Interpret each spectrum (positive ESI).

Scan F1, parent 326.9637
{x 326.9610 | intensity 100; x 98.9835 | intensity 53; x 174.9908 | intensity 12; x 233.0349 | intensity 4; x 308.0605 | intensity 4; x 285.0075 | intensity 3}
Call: No confident formula. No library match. tR 151 s.

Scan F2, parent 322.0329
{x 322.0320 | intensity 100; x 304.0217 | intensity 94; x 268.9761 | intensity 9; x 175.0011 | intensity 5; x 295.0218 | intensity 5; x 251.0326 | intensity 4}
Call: Losses from the precursor: H2O to 304.0217. Formula candidates: C12H13NNaO6S+ (score 0.19, explains 63%). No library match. tR 186 s.

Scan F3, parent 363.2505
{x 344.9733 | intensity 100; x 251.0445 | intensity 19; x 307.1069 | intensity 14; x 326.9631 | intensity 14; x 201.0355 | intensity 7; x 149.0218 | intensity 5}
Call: Ion formula probably C22H35O4+. Much of the strong signal is not assigned to this ion. tR 196 s.

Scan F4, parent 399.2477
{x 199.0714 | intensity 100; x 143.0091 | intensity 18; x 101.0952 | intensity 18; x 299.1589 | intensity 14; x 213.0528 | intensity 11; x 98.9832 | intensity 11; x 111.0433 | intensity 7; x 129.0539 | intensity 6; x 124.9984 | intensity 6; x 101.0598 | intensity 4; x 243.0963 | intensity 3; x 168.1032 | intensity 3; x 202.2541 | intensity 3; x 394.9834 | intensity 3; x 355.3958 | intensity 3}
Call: Peaks explained: 199.0714 C6H16O5P+, 143.0091 C2H8O5P+. Likely Tri(butoxyethyl)phosphate, CCCCOCCOP(=O)(OCCOCCCC)OCCOCCCC or a close isomer (C18H39O7P, [M+H]+). tR 223 s.
Structure candidates for C18H39O7P [M+H]+, most likely first: Tri(butoxyethyl)phosphate, CCCCOCCOP(=O)(OCCOCCCC)OCCOCCCC (0.44) | none of these (0.56)

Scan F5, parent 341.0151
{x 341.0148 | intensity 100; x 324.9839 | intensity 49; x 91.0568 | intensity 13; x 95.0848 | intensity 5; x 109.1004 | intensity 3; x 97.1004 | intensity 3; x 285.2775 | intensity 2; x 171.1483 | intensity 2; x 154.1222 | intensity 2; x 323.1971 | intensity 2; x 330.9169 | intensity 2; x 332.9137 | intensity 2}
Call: Low-mass fragments fit 109.1004 C8H13+, 97.1004 C7H13+, 95.0848 C7H11+. Formula candidates: C14H14ClN2O2S2+ (score 0.48, explains 59%). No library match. tR 187 s.

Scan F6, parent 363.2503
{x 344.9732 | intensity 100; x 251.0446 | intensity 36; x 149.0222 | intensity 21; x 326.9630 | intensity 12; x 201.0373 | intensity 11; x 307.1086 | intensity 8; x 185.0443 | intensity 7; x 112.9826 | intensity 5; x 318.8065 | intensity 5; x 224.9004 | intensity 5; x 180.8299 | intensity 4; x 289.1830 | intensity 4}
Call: Ion formula probably C22H35O4+. Much of the strong signal is not assigned to this ion. tR 131 s.

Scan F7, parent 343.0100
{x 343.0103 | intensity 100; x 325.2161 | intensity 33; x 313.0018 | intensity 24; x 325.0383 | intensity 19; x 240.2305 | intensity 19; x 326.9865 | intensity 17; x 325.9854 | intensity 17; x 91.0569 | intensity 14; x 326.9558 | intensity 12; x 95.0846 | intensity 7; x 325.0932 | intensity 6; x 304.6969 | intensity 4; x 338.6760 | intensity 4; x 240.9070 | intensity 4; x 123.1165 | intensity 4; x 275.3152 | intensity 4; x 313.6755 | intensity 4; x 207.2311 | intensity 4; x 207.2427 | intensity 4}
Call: Low-mass fragments fit 123.1165 C9H15+, 95.0846 C7H11+. No confident formula. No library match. tR 136 s.

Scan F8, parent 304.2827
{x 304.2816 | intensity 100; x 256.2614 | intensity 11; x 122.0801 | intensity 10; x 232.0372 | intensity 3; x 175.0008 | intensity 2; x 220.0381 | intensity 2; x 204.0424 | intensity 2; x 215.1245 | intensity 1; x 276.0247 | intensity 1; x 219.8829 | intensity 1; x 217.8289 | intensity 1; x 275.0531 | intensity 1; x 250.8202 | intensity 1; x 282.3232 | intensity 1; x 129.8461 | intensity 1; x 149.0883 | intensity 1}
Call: Ion formula probably C17H38NO3+. This scan alone may not settle the call. tR 122 s.
Structure candidates for C17H37NO3 [M+H]+, most likely first: N,N-bis(2-hydroxyethyl)tridecan-1-amine oxide, CCCCCCCCCCCCC[N+]([O-])(CCO)CCO (0.48) | none of these (0.52)

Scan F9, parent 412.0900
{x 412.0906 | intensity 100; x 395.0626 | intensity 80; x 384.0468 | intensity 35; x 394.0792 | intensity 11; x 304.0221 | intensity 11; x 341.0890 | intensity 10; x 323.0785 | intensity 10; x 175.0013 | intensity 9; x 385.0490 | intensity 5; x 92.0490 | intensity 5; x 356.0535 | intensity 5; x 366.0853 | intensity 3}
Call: Losses from the precursor: NH3 to 395.0626, H2O to 394.0792. Low-mass fragments fit 92.0490 C6H6N+. No confident formula. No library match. tR 164 s.

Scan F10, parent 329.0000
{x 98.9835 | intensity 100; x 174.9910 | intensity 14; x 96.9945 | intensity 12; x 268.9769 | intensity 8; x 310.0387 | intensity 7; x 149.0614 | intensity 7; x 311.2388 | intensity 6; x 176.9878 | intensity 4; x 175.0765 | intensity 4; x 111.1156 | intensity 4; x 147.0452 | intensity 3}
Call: Fragment formulas: 149.0614 C6H13O2S+, 98.9835 C2H4KO2+, 96.9945 CH5O3S+. [M+K]+ of C10H14N2O4S2; a weak lead is sultiame, NS(=O)(=O)c1ccc(N2CCCCS2(=O)=O)cc1 or something close to it. tR 117 s.
Structure candidates for C10H14N2O4S2 [M+K]+, most likely first: sultiame, NS(=O)(=O)c1ccc(N2CCCCS2(=O)=O)cc1 (0.43) | none of these (0.57)

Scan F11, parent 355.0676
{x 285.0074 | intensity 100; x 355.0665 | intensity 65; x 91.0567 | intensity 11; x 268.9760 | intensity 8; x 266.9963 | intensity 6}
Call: Likely siloxane background ion. tR 130 s.

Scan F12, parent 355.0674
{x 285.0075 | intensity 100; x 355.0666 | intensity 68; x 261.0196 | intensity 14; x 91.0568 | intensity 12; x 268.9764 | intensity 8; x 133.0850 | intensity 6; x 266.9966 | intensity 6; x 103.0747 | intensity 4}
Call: Likely siloxane background ion. tR 254 s.

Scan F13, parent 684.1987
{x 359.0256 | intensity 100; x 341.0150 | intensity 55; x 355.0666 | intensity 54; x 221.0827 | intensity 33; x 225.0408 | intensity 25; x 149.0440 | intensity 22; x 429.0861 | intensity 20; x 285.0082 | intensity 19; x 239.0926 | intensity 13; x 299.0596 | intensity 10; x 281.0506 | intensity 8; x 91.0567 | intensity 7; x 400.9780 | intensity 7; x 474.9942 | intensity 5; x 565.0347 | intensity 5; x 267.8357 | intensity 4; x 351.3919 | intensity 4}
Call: Likely siloxane background ion. tR 155 s.

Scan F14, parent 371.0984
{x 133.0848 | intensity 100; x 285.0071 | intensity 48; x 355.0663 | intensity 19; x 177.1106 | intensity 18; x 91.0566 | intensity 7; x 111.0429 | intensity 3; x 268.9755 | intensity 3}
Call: Likely siloxane background ion. tR 250 s.

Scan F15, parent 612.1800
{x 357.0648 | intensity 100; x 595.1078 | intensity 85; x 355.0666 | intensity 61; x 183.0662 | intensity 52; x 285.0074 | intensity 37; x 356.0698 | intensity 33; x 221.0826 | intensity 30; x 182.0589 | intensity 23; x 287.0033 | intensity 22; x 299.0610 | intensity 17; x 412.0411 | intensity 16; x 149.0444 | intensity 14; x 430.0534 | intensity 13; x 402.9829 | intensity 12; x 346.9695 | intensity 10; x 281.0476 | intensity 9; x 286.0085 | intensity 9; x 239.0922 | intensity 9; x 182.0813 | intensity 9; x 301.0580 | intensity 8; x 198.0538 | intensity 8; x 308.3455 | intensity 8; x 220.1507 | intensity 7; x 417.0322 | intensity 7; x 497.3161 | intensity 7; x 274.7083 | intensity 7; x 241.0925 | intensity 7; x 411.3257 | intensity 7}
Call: Likely siloxane background ion. This scan alone may not settle the call. tR 178 s.

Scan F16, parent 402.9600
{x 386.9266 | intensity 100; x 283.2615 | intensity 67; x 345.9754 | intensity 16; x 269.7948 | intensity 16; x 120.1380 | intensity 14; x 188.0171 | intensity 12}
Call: Likely inorganic or metal-containing ion. tR 174 s.

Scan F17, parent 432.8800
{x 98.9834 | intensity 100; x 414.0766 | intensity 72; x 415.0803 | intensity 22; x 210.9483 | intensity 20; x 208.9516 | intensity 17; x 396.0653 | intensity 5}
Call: Likely inorganic or metal-containing ion. tR 161 s.

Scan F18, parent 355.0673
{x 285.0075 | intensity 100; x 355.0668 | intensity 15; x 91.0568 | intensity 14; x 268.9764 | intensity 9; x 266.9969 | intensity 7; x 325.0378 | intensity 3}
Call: Likely siloxane background ion. tR 195 s.

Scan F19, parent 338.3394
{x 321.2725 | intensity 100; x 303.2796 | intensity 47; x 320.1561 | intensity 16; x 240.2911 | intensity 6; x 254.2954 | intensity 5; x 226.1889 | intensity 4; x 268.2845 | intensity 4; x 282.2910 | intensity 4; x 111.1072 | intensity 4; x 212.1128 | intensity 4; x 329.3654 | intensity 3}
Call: Ion formula C22H44NO+; adduct and structure open. This scan alone may not settle the call. Much of the strong signal is not assigned to this ion. tR 200 s.

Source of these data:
Sample origin: Homo sapiens
MS platform: LTQ Orbitrap Velos
Preparation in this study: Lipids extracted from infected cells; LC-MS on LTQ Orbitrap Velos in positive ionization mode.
Sample: strain: 2B4; time: 72 h post-infection; material: cells; dose: MOI 5; method: lipidomics, positive ionization, LTQ Orbitrap Velos; treatment: mock infection
Data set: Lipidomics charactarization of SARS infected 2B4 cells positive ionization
